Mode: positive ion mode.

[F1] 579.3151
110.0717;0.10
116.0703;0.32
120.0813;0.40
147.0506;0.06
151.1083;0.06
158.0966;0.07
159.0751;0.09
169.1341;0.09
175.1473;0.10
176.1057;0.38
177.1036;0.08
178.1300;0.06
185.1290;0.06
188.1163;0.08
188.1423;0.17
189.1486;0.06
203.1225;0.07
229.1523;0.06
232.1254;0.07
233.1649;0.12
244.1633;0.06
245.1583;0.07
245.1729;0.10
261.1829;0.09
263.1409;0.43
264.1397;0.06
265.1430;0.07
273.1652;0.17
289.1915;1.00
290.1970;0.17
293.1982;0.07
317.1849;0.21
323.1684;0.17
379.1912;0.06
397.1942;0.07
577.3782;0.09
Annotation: Ion C32H43N4O6+, likely [M+H]+ of C32H42N4O6; structure open. This scan alone may not settle the call. Retention time: 322 s.

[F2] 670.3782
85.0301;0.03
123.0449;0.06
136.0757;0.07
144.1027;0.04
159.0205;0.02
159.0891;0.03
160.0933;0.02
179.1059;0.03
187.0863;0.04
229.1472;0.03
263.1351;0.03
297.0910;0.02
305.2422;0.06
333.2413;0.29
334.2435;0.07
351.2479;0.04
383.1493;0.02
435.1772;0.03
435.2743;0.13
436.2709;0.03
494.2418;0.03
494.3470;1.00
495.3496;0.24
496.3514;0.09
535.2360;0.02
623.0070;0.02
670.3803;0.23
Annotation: Ion C34H56NO12+, likely [M+H]+ of C34H55NO12; structure open. Retention time: 327 s.
Ranked candidates for C34H55NO12 [M+H]+: C[N+](C)(C)CC(CC(=O)[O-])OC(=O)CCCCCCCCCCCCCCc1cc(O)cc(OC2OC(C(=O)O)C(O)C(O)C2O)c1 (in silico), p=22%; not listed, p=78%

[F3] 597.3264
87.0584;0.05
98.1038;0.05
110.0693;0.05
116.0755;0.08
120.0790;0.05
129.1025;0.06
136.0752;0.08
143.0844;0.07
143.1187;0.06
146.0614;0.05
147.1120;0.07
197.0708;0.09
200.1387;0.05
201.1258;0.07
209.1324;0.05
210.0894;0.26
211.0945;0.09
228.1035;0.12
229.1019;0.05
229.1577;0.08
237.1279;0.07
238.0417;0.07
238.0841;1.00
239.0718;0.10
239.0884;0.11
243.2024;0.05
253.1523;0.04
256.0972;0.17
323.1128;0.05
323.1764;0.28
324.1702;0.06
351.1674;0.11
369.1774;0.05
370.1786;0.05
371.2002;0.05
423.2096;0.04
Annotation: Ion formula probably C32H45N4O7+. Another ion of the same compound would help confirm this. Retention time: 327 s.

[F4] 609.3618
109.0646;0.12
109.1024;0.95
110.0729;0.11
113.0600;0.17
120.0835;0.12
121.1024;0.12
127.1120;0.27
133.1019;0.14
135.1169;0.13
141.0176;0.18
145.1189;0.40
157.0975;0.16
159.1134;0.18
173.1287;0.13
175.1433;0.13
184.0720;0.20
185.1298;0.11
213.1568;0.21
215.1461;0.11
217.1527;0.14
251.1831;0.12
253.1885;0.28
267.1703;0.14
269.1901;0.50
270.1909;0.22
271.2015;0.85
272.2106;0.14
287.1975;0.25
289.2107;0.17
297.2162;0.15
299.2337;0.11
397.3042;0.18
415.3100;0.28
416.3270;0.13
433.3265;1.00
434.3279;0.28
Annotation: Ion formula probably C33H53O10+. This scan alone may not settle the call. Some main peaks are unassigned, so the spectrum may be mixed. Retention time: 328 s.

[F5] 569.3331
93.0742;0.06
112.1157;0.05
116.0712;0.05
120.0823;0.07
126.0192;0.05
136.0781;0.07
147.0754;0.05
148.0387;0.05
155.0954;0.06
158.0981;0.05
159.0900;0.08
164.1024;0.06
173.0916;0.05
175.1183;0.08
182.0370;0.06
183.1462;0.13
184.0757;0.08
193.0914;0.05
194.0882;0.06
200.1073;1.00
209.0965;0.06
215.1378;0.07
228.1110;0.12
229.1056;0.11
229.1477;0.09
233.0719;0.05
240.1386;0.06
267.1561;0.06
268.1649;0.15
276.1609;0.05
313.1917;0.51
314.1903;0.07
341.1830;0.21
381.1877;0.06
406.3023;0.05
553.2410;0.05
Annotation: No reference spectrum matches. No confident formula. By mass alone: 147.0754 C5H11N2O3+, 126.0192 C5H4NO3+, 116.0712 C5H10NO2+. Retention time: 329 s.

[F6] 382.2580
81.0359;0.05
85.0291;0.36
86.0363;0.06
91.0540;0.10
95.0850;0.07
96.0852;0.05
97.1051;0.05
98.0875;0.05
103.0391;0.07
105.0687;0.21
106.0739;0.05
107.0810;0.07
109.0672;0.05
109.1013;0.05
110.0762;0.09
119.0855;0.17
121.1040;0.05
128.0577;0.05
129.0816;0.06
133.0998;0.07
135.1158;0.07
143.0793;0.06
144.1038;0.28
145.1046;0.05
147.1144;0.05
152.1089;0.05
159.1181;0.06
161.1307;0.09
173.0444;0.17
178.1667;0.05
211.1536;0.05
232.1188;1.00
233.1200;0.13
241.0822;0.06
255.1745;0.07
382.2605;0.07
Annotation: Tentatively the lipid CAR 14:3;O (C21H35NO5, [M+H]+). Retention time: 332 s.

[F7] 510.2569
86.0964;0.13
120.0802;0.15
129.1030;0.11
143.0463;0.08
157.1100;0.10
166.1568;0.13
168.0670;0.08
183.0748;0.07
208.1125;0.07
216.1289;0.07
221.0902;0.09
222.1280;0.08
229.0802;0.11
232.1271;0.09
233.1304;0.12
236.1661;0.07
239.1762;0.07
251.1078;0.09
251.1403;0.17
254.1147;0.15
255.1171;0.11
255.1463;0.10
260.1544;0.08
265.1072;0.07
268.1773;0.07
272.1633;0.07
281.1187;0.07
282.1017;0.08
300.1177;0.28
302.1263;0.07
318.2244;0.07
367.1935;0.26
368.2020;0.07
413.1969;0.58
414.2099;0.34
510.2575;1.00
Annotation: Ion formula probably C26H37N3NaO6+. Another ion of the same compound would help confirm this. Retention time: 341 s.

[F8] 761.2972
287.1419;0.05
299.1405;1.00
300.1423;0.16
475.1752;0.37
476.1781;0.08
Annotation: [M+H]+ of C39H44N4O12; a weak lead is Bilirubin glucuronide, C=CC1=C(C)C(=Cc2[nH]c(Cc3[nH]c(C=C4NC(=O)C(C)=C4C=C)c(C)c3CCC(=O)O)c(CCC(=O)OC3OC(C(=O)O)C(O)C(O)C3O)c2C)NC1=O or something close to it. Retention time: 341 s.
Ranked candidates for C39H44N4O12 [M+H]+: Bilirubin glucuronide, C=CC1=C(C)C(=Cc2[nH]c(Cc3[nH]c(C=C4NC(=O)C(C)=C4C=C)c(C)c3CCC(=O)O)c(CCC(=O)OC3OC(C(=O)O)C(O)C(O)C3O)c2C)NC1=O, p=23%; mono(glucosyluronic acid)bilirubin, C=CC1=C(C)C(=Cc2[nH]c(Cc3[nH]c(C=C4NC(=O)C(C)=C4C=C)c(C)c3CCC(=O)OC3OC(C(=O)O)C(O)C(O)C3O)c(CCC(=O)O)c2C)NC1=O, p=21%; C=CC1=C(C)C(=Cc2[nH]c(Cc3[nH]c(C=C4NC(=O)C(C)=C4C=C)c(C)c3CCC(=O)O)c(CCC(=O)OC3C(O)C(O)OC(C(=O)O)C3O)c2C)NC1=O, p=3%; C=CC1=C(C)C(=Cc2[nH]c(Cc3[nH]c(C=C4NC(=O)C(C)=C4C=C)c(C)c3CCC(=O)O)c(CCC(=O)OC3C(O)OC(C(=O)O)C(O)C3O)c2C)NC1=O, p=3%; not listed, p=50%

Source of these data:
Sample origin: Mus musculus
Acquired on: maXis
Study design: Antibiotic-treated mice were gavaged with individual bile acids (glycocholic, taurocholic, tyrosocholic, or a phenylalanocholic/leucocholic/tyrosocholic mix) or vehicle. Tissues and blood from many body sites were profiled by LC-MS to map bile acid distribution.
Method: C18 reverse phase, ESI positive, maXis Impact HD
Treatment: vehicle gavage
Extract: methanol-water (7:3)
Material: caecum
Background: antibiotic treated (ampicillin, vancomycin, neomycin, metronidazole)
Health: healthy
Project: Antibiotic Mice All Tissue
Tags: Antibiotics, Bile Acids, Mice tissue
